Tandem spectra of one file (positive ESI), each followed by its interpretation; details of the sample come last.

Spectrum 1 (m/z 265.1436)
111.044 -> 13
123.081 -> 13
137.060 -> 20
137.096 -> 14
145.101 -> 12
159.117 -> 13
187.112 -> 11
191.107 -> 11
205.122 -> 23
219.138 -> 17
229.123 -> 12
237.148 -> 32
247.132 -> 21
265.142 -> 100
Precursor loses 2 H2O to 229.123, CH2O2 to 219.138, C2H4O2 to 205.122. Low-mass fragments fit 159.117 C12H15+, 145.101 C11H13+, 137.096 C9H13O+, 123.081 C8H11O+, 111.044 C6H7O2+. Eluted at 510 s.

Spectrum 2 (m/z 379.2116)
149.060 -> 38 <C9H9O2+>
157.101 -> 19 <C12H13+>
203.107 -> 27 <C13H15O2+>
221.116 -> 21
227.107 -> 25
245.118 -> 22 <C15H17O3+>
255.101 -> 28
269.154 -> 22 <C18H21O2+>
273.112 -> 25
287.128 -> 29
311.164 -> 18 <C20H23O3+ (CH8O3 lost)>
329.175 -> 20 <C20H25O4+ (CH6O2 lost)>
361.201 -> 38
379.210 -> 100 <C21H31O6+ precursor>
C21H31O6+; most likely C21H30O6 as [M+H]+. No structure assigned. Eluted at 511 s.

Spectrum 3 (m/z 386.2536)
87.045 -> 36 <C4H7O2+>
89.060 -> 3
121.065 -> 29 <C8H9O+>
133.086 -> 4 <C6H13O3+ from *CCOCCOCCO>
163.075 -> 11 <C10H11O2+>
177.127 -> 46 <C12H17O+ from *Cc1cc(C)c(O)c(C(C)(C)C)c1>
207.102 -> 100 <C12H15O3+>
263.164 -> 19
313.164 -> 14 <C16H25O6+ from *c1cc(CCC(=O)OCCOCCOCCO)cc(C)c1O>
[M+NH4]+ of C20H32O6, probably Cc1cc(CCC(=O)OCCOCCOCCO)cc(C(C)(C)C)c1O. Class: Benzene and substituted derivatives. Eluted at 515 s.
Possible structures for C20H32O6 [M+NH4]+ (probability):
Cc1cc(CCC(=O)OCCOCCOCCO)cc(C(C)(C)C)c1O, p=80%
something else, p=20%

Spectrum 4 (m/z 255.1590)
81.070 -> 43 <C6H9+>
95.086 -> 51 <C7H11+>
107.086 -> 64 <C8H11+>
111.044 -> 85 <C6H7O2+>
121.101 -> 60 <C9H13+>
135.081 -> 59 <C9H11O+>
163.076 -> 42
177.127 -> 62 <C12H17O+ (C2H6O3 lost)>
181.159 -> 44 <C12H21O+ (C2H2O3 lost)>
195.101 -> 84 <C11H15O3+ (C3H8O lost)>
195.117 -> 46
195.138 -> 100 <C12H19O2+ (C2H4O2 lost)>
205.122 -> 48 <C13H17O2+ (CH6O2 lost)>
209.132 -> 45
C14H23O4+; most likely C14H22O4 as [M+H]+. No structure assigned. Eluted at 515 s.
Possible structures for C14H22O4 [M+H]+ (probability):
C=C1C(=O)OC(CCCCCCCC)C1C(=O)O, p=24%
Pestalolide B, C=C1C(=O)OC(C(=O)OC)C1CCCCCCC, p=4%
CCCCCCCC1OC(=O)C(C)=C1C(=O)OC (in silico), p=3%
something else, p=69%

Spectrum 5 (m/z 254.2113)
69.071 -> 22 <C5H9+>
81.070 -> 18 <C6H9+>
83.086 -> 16 <C6H11+>
95.086 -> 33 <C7H11+>
109.102 -> 26 <C8H13+>
121.101 -> 17 <C9H13+>
135.117 -> 18 <C10H15+>
152.143 -> 14 <C10H18N+>
178.019 -> 17
187.024 -> 30
191.180 -> 15 <C14H23+ (CH5NO2 lost)>
198.081 -> 62
208.206 -> 40 <C14H26N+ (CH2O2 lost)>
254.212 -> 100 <C15H28NO2+ precursor>
Composition C15H28NO2+; not identified further. Eluted at 520 s.

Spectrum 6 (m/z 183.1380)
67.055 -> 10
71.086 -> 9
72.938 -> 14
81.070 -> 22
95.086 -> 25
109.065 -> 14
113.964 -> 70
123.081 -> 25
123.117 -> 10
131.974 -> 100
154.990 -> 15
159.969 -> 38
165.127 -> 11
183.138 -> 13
C11H19O2+; most likely C11H18O2 as [M+H]+. No structure assigned. Much of the strong signal is not assigned to this ion. Eluted at 523 s.

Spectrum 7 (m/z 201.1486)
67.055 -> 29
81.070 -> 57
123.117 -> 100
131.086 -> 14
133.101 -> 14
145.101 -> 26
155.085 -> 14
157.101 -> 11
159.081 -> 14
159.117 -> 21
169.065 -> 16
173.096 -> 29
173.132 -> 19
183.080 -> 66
C11H21O3+; most likely C11H20O3 as [M+H]+. No structure assigned. Eluted at 524 s.

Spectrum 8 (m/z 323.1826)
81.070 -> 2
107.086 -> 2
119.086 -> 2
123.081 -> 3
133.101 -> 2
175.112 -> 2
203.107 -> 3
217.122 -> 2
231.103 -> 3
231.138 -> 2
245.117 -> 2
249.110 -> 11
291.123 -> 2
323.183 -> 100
Low-mass fragments fit 133.101 C10H13+, 123.081 C8H11O+, 119.086 C9H11+, 107.086 C8H11+, 81.070 C6H9+. Eluted at 524 s.

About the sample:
Source given for the study: dissolved organic matter
Instrument: Q Exactive Plus
Study design: An interlaboratory study of dissolved organic matter (DOM) analysed by LC-MS/MS. Sample types appear to include a DOM extract (A), dilutions or mixtures with M (A5M, A15M, A45M), M alone, and a solid-phase extraction blank. Triplicate injections per sample.
Preparation in this study: Solid-phase extraction (PPL) of DOM; LC-MS/MS on Q Exactive Plus, positive mode, MS2 acquisition.
Material: dissolved organic matter, PPL extract
Data set: NIOZ data for DOM interlaboratory study
Tags: NIOZ DOM interlaboratory study data
